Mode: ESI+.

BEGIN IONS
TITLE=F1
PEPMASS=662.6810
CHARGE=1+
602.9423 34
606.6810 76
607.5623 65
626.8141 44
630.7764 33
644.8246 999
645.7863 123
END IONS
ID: Likely inorganic or metal-containing ion. A better scan would help confirm this. RT = 3883 s

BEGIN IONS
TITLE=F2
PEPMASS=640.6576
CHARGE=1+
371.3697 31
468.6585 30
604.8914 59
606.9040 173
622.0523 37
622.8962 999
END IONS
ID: Best ion formula, uncertain: C41H86NO3+. A better scan would help confirm this. Much of the strong signal is not assigned to this ion. RT = 3914 s

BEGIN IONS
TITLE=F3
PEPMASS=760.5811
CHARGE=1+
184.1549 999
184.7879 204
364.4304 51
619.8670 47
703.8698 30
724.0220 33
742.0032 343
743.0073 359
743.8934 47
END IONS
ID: Best ion formula, uncertain: C42H83NO8P+. Much of the strong signal is not assigned to this ion. RT = 3914 s

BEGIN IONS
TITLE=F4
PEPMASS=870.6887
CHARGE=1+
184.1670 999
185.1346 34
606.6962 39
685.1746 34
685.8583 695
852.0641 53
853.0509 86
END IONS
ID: Best ion formula, uncertain: C50H97NO8P+. A better scan would help confirm this. Much of the strong signal is not assigned to this ion. RT = 3874 s

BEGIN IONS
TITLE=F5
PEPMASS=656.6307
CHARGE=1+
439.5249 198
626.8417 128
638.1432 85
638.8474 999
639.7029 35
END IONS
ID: Best ion formula, uncertain: C44H82NO2+. A better scan would help confirm this. Much of the strong signal is not assigned to this ion. RT = 3875 s

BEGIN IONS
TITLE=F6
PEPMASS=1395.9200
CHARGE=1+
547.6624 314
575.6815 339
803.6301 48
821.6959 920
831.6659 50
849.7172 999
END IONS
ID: Best ion formula, uncertain: C75H138NaO17P2+. A better scan would help confirm this. Much of the strong signal is not assigned to this ion. RT = 3899 s

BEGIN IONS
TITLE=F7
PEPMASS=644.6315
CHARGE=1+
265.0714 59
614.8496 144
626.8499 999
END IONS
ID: Ion formula C43H82NO2+; adduct and structure open. A better scan would help confirm this. Much of the strong signal is not assigned to this ion. RT = 3905 s

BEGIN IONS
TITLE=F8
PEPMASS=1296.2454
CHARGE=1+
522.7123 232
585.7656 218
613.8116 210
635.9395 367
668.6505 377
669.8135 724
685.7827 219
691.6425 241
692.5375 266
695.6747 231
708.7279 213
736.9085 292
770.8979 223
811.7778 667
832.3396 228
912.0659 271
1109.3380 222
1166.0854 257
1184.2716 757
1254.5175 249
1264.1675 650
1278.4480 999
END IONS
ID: Best ion formula, uncertain: C84H163N2O6+. This ion alone may not settle the call. Much of the strong signal is not assigned to this ion. RT = 3859 s

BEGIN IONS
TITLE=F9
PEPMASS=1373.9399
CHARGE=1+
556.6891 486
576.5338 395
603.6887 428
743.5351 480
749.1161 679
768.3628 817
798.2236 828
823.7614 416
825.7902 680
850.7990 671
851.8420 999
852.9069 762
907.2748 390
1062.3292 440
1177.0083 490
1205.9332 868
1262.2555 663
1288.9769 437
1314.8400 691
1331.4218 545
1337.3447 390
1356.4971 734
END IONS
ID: Best ion formula, uncertain: C75H139O17P2+. This ion alone may not settle the call. Much of the strong signal is not assigned to this ion. RT = 3896 s

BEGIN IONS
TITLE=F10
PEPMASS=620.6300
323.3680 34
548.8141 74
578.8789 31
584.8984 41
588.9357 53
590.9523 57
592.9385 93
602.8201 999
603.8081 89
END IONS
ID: Likely inorganic or metal-containing ion. A better scan would help confirm this. RT = 3909 s

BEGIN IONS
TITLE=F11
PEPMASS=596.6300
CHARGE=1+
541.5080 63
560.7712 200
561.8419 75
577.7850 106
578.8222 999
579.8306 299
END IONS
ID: Likely inorganic or metal-containing ion. A better scan would help confirm this. RT = 3933 s

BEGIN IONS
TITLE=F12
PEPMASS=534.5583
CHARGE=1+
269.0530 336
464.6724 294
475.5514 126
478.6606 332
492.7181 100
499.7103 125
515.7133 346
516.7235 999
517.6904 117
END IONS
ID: Ion formula C36H72NO+; adduct and structure open. A better scan would help confirm this. RT = 3860 s

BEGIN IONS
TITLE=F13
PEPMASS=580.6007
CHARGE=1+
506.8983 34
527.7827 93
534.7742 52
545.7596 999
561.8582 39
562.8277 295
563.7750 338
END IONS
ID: Best ion formula, uncertain: C38H78NO2+. A better scan would help confirm this. Much of the strong signal is not assigned to this ion. RT = 3892 s

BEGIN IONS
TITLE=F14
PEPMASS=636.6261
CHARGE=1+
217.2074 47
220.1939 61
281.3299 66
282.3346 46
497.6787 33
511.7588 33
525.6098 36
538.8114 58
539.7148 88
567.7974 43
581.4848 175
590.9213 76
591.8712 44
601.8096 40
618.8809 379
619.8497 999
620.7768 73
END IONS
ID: Best ion formula, uncertain: C41H82NO3+. A better scan would help confirm this. RT = 3912 s

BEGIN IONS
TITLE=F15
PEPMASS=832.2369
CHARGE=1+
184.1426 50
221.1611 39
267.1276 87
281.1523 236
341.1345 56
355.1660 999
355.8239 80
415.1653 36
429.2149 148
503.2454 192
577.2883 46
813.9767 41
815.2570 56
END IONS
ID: Likely siloxane background ion. A better scan would help confirm this. RT = 3922 s

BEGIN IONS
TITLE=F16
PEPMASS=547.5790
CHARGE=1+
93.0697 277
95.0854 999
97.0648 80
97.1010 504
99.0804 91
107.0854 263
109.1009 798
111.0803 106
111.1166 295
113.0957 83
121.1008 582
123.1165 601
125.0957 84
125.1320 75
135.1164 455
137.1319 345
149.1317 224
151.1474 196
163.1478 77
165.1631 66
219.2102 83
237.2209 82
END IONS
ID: Best ion formula, uncertain: C38H75O+. RT = 3887 s.
Assigned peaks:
93.0697 C7H9+
95.0854 C7H11+
97.0648 C6H9O+
97.1010 C7H13+
99.0804 C6H11O+
107.0854 C8H11+
109.1009 C8H13+
111.0803 C7H11O+
111.1166 C8H15+
113.0957 C7H13O+
121.1008 C9H13+
123.1165 C9H15+
125.0957 C8H13O+
125.1320 C9H17+
135.1164 C10H15+
137.1319 C10H17+
149.1317 C11H17+
151.1474 C11H19+
163.1478 C12H19+
165.1631 C12H21+
219.2102 C16H27+
237.2209 C16H29O+

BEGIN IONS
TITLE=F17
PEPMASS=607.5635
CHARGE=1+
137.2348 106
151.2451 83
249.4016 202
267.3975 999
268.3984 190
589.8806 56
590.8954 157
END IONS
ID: Ion formula C39H75O4+; adduct and structure open. A better scan would help confirm this. RT = 3938 s

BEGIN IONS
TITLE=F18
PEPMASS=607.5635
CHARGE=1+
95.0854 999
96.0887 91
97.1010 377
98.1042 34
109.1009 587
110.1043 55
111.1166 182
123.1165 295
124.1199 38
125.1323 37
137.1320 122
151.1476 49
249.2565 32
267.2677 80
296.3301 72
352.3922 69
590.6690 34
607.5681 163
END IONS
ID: Ion formula C39H75O4+; adduct and structure open. Class: Glycerolipids. RT = 3938 s.
Assigned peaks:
95.0854 C7H11+
97.1010 C7H13+
109.1009 C8H13+
111.1166 C8H15+
123.1165 C9H15+
137.1320 C10H17+
151.1476 C11H19+
267.2677 C18H35O+
607.5681 C39H75O4+ (precursor)

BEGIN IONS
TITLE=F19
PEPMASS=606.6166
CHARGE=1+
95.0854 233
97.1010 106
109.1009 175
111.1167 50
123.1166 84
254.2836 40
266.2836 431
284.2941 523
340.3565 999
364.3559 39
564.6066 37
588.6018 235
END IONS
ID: Tentatively the lipid Cer 40:0;O2 (C40H81NO3, [M+H-H2O]+). RT = 3899 s.
Assigned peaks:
95.0854 C7H11+
97.1010 C7H13+
109.1009 C8H13+
111.1167 C8H15+
123.1166 C9H15+
266.2836 C18H36N+
284.2941 C18H38NO+
340.3565 C22H46NO+

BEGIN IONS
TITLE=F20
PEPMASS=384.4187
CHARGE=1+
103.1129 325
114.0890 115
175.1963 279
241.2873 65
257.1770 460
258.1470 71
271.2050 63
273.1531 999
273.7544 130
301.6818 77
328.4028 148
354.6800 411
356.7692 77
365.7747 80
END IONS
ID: Ion formula C25H54NO+; adduct and structure open. A better scan would help confirm this. Much of the strong signal is not assigned to this ion. RT = 3892 s

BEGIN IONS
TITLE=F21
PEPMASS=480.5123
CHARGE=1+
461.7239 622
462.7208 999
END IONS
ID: Best ion formula, uncertain: C32H66NO+. A better scan would help confirm this. RT = 3893 s

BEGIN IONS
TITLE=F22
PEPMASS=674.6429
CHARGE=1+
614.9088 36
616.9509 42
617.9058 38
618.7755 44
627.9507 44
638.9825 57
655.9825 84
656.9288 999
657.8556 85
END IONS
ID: Best ion formula, uncertain: C44H84NO3+. A better scan would help confirm this. RT = 3878 s

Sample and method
Organism or sample type: Homo sapiens
Instrument: LTQ Orbitrap Velos
Preparation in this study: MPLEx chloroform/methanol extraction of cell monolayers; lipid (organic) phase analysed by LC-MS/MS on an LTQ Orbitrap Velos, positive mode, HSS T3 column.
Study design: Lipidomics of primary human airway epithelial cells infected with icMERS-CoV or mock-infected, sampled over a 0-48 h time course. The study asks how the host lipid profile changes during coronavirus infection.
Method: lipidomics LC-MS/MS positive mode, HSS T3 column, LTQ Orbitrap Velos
Time: 0 h
Treatment: mock infection
Material: primary human airway epithelial cells
Study: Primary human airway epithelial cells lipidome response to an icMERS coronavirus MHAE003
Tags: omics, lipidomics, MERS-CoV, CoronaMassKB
